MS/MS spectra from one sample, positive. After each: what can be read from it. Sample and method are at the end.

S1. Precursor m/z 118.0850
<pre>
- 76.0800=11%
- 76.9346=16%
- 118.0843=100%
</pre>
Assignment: Ion formula probably C5H12NO2+. A better scan would help confirm this. Retention time: 597 s.

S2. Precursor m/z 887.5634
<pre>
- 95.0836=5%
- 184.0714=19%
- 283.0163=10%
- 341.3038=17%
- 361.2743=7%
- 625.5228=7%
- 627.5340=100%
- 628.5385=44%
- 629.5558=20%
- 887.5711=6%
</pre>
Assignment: Likely the lipid PI 38:4 (C47H83O13P, [M+H]+). (p = 0.75). Retention time: 615 s.
Annotated peaks: 629.5558 C38H78O4P+; 627.5340 C41H71O4+; 341.3038 C21H41O3+; 184.0714 C9H12O4+•

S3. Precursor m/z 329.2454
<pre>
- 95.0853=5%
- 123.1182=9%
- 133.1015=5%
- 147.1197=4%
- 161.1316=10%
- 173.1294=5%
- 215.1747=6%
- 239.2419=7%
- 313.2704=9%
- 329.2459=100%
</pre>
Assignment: Ion formula probably C22H33O2+. Retention time: 617 s.

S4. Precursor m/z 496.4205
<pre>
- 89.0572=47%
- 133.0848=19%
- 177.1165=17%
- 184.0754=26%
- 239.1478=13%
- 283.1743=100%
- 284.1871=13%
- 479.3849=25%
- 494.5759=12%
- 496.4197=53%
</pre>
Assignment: C26H58NO7+; most likely C26H54O7 as [M+NH4]+. No structure assigned. Retention time: 621 s.

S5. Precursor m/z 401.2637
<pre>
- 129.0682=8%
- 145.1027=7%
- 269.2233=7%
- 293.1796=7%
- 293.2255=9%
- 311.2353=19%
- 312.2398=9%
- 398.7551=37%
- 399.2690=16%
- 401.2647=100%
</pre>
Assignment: Ion formula probably C23H38NaO4+. Another ion of the same compound would help confirm this. Retention time: 585 s.

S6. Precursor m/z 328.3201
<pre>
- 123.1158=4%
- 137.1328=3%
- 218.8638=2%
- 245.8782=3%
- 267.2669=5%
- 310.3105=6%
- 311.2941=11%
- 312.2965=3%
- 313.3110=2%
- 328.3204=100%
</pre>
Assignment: Tentatively NAE 18:0, CCCCCCCCCCCCCCCCCC(=O)NCCO or a related isomer (C20H41NO2, [M+H]+). Likely class: Organonitrogen compounds. (p = 0.58). Retention time: 634 s.
Annotated peaks: 328.3204 C20H42NO2+ precursor; 311.2941 C20H39O2+; 310.3105 C20H40NO+; 267.2669 C18H35O+; 137.1328 C10H17+; 123.1158 C9H15+
Structure candidates for C20H41NO2 [M+H]+, most likely first: NAE 18:0, CCCCCCCCCCCCCCCCCC(=O)NCCO (58%); other (42%)

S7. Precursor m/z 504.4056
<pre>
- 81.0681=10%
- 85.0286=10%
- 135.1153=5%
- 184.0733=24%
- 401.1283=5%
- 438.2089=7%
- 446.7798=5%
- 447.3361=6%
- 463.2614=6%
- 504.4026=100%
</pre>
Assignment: Small ions: 85.0286 C4H5O2+. Retention time: 582 s.

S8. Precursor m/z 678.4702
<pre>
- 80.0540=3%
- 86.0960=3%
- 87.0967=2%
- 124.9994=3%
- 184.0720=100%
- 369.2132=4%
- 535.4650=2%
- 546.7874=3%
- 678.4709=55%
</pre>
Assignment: C35H69NO9P+; most likely C35H68NO9P as [M+H]+. No structure assigned. Likely class: Glycerophospholipids. A better scan would help confirm this. (p = 0.73). Retention time: 631 s.
Annotated peaks: 678.4709 C35H69NO9P+ precursor; 184.0720 C5H15NO4P+

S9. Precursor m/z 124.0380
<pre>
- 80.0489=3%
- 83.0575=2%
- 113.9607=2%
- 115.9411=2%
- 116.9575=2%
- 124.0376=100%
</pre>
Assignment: Ion formula probably C6H6NO2+. A better scan would help confirm this. Retention time: 623 s.

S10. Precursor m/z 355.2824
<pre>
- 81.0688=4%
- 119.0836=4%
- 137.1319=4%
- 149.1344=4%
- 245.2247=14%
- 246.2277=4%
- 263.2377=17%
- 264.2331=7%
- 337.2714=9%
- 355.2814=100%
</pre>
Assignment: Ion formula C21H39O4+; adduct and structure open. Retention time: 593 s.

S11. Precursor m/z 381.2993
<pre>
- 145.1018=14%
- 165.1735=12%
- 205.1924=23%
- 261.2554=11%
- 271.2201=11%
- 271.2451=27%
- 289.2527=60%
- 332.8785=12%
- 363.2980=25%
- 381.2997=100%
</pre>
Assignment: Ion formula probably C23H41O4+. Retention time: 611 s.

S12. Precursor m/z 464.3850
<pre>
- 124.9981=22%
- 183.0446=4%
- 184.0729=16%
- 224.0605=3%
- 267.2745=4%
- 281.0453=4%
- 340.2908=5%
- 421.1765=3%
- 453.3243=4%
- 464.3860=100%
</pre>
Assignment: Ion formula probably C25H55NO4P+. Retention time: 606 s.

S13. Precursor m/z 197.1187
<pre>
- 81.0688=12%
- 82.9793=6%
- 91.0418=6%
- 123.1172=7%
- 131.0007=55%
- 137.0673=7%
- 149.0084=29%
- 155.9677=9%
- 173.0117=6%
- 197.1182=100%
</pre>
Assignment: Neutral losses: C2H2O3 to 123.1172. Small ions: 123.1172 C9H15+. Retention time: 592 s.

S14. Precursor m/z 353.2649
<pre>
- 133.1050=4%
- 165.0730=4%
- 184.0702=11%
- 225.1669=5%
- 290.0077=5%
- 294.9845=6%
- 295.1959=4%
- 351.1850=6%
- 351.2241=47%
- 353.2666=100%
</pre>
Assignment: Ion formula C19H38NaO4+; adduct and structure open. Another ion of the same compound would help confirm this. Retention time: 616 s.

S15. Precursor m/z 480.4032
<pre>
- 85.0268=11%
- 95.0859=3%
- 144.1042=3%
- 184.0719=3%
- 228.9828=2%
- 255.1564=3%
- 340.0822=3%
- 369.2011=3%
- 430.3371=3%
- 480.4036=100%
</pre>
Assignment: Ion formula probably C29H54NO4+. Retention time: 595 s.

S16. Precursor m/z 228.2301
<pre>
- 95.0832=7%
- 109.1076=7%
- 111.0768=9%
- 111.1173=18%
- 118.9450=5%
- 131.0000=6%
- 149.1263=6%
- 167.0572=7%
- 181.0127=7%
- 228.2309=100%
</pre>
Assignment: Not annotated. Retention time: 622 s.

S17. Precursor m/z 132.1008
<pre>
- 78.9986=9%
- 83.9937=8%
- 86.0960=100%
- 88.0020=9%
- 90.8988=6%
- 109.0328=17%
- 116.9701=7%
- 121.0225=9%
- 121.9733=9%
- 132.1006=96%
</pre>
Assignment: C6H14NO2+; most likely C6H13NO2 as [M+H]+. No structure assigned. Likely class: Carboxylic acids and derivatives. (p = 0.85). Retention time: 600 s.
Annotated peaks: 132.1006 C6H14NO2+ precursor; 86.0960 C5H12N+
Structure candidates for C6H13NO2 [M+H]+, most likely first: Leucine, CC(C)CC(N)C(=O)O (21%); other (79%)

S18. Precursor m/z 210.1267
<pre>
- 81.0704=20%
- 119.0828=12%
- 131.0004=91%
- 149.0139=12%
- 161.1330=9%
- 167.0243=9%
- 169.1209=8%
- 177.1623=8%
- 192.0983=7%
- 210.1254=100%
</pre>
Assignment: Small ions: 81.0704 C6H9+. Retention time: 610 s.

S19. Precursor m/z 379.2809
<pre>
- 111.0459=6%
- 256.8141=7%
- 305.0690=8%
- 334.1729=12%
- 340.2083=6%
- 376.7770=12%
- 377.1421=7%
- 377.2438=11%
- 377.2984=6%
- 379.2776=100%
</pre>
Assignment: Ion formula C21H40NaO4+; adduct and structure open. Another ion of the same compound would help confirm this. Retention time: 629 s.

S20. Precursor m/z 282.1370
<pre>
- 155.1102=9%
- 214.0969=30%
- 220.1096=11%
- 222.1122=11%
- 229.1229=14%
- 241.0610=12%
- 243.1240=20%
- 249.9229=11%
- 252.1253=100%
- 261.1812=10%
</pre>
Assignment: Neutral losses: CH2O to 252.1253. Retention time: 612 s.

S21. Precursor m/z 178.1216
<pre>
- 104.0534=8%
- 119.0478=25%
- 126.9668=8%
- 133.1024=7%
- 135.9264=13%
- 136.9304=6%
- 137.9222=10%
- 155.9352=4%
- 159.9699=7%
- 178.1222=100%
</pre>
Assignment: Ion formula probably C11H16NO+. Retention time: 602 s.

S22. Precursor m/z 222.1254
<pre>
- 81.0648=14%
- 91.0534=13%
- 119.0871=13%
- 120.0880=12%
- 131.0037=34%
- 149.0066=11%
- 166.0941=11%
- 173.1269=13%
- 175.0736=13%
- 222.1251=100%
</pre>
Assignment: Small ions: 91.0534 C7H7+. Commonly read as 91.0534 (benzyl or tropylium), though other structures fit. Retention time: 600 s.

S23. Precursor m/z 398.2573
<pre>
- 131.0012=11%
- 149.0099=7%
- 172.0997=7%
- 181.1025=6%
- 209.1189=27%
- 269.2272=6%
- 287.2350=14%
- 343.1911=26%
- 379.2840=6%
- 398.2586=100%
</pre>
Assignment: Unknown. Retention time: 590 s.

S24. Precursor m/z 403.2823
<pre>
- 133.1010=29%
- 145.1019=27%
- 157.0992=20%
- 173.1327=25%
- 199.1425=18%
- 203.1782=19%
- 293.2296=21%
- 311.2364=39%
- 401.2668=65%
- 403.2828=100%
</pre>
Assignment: Ion formula probably C25H39O4+. Retention time: 586 s.

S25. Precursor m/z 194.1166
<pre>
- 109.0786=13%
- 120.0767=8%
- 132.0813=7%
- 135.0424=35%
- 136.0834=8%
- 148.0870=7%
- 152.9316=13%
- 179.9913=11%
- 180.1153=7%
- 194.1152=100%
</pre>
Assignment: Ion formula probably C11H16NO2+. Retention time: 639 s.

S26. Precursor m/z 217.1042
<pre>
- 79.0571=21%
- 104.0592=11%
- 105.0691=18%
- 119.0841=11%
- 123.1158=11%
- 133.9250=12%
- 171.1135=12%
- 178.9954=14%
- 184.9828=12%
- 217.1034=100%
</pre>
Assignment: Small ions: 105.0691 C8H9+. Retention time: 588 s.

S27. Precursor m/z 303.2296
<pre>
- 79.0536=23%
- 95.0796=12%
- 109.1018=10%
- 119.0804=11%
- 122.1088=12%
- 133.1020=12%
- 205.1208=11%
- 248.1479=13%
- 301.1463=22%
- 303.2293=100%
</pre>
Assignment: Ion formula probably C20H31O2+. Retention time: 594 s.

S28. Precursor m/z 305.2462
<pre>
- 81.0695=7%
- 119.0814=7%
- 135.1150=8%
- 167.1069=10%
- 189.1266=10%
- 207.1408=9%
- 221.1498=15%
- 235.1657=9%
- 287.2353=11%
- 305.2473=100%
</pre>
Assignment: Ion formula C20H33O2+; adduct and structure open. Retention time: 622 s.

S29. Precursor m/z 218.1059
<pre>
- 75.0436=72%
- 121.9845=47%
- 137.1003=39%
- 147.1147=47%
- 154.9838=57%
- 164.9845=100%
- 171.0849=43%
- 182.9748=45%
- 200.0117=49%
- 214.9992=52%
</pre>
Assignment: Not annotated. Retention time: 589 s.

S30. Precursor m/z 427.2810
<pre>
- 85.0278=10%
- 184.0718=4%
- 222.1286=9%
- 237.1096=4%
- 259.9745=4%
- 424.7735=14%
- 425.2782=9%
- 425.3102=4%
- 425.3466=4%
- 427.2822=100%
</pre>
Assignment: Ion formula probably C25H40NaO4+. Another ion of the same compound would help confirm this. Retention time: 601 s.

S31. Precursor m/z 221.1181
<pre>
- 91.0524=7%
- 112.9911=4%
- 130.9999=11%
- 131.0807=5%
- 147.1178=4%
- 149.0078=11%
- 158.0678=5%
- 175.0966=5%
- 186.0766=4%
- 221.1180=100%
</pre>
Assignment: Neutral losses: C2H2O3 to 147.1178. Retention time: 586 s.

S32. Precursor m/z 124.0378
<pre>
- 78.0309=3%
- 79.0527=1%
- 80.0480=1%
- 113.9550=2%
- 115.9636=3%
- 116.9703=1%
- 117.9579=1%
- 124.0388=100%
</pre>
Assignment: Ion formula probably C6H6NO2+. Retention time: 587 s.

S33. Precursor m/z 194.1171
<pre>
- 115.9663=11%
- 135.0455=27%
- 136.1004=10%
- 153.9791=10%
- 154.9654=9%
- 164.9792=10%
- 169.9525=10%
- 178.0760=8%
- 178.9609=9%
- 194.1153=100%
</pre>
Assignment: Ion formula probably C11H16NO2+. Retention time: 606 s.

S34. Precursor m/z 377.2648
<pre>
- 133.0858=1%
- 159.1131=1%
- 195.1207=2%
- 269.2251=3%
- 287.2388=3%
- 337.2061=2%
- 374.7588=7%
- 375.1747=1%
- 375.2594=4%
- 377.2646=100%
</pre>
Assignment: Ion formula C21H38NaO4+; adduct and structure open. Another ion of the same compound would help confirm this. Retention time: 592 s.

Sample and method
Organism or sample type: Mus musculus
Acquired on: maXis
Study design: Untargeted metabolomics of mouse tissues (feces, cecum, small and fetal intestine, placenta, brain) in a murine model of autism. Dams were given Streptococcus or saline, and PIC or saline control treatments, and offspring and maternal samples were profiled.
Dataset: CalTech murine model autism study
